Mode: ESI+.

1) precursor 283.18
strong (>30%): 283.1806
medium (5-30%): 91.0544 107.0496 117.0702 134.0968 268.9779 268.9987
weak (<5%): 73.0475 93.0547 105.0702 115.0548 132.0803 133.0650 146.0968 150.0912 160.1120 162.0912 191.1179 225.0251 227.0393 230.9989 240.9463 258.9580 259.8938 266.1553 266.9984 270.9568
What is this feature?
By mass alone: 134.0968 C9H12N+, 117.0702 C9H9+, 107.0496 C7H7O+, 91.0544 C7H7+. Often a marker: 91.0544 (benzyl or tropylium); isomers are possible. Elutes at 1.1 min.

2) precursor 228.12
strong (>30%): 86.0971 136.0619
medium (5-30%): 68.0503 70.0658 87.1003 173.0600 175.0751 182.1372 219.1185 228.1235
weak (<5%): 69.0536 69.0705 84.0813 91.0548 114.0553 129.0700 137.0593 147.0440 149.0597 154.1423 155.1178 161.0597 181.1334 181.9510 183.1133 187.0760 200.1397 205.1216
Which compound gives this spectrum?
By mass alone: 136.0619 C5H6N5+, 86.0971 C5H12N+. Often a marker: 136.0619 (protonated adenine), 86.0971 (leucine or isoleucine immonium); isomers are possible. Elutes at 1.8 min.

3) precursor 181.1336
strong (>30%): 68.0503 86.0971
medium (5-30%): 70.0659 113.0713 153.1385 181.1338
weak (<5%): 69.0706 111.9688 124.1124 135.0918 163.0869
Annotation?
By mass alone: 153.1385 C9H17N2+, 113.0713 C5H9N2O+, 86.0971 C5H12N+. Often a marker: 86.0971 (leucine or isoleucine immonium); isomers are possible. Elutes at 1.8 min.

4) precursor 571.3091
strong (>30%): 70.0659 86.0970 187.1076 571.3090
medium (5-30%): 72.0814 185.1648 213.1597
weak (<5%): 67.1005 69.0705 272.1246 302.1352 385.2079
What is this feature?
By mass alone: 86.0970 C5H12N+, 69.0705 C5H9+. Often a marker: 86.0970 (leucine or isoleucine immonium); isomers are possible. Elutes at 1.8 min.

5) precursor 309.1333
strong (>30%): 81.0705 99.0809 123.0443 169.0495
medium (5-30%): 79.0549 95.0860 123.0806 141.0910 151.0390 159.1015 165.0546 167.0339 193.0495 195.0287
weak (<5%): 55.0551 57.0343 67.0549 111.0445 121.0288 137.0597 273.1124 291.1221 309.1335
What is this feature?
By mass alone: 159.1015 C8H15O3+, 151.0390 C8H7O3+, 141.0910 C8H13O2+, 123.0806 C8H11O+, 123.0443 C7H7O2+, 99.0809 C6H11O+, 95.0860 C7H11+. Elutes at 2.4 min.

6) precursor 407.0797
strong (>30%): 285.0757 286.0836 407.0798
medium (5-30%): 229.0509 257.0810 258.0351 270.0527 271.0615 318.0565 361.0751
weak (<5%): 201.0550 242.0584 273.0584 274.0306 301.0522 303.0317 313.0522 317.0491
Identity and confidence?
No confident match or formula. Elutes at 2.7 min.

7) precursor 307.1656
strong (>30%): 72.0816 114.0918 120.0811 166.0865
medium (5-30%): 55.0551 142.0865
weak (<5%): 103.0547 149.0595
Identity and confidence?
By mass alone: 142.0865 C7H12NO2+, 120.0811 C8H10N+, 114.0918 C6H12NO+. Often a marker: 120.0811 (phenylalanine immonium); isomers are possible. Elutes at 2.7 min.

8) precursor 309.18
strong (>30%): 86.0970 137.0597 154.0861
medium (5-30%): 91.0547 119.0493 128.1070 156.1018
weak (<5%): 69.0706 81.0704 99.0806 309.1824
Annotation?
By mass alone: 156.1018 C8H14NO2+, 154.0861 C8H12NO2+, 128.1070 C7H14NO+, 91.0547 C7H7+, 86.0970 C5H12N+. Often a marker: 86.0970 (leucine or isoleucine immonium); isomers are possible. Elutes at 2.3 min.

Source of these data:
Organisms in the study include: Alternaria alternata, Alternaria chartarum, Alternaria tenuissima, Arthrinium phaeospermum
Acquired on: Q Exactive Plus
Preparation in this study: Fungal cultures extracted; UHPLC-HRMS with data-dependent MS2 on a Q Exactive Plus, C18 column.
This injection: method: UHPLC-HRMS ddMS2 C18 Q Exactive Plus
Study: environmental fungi dataset 01
Tags: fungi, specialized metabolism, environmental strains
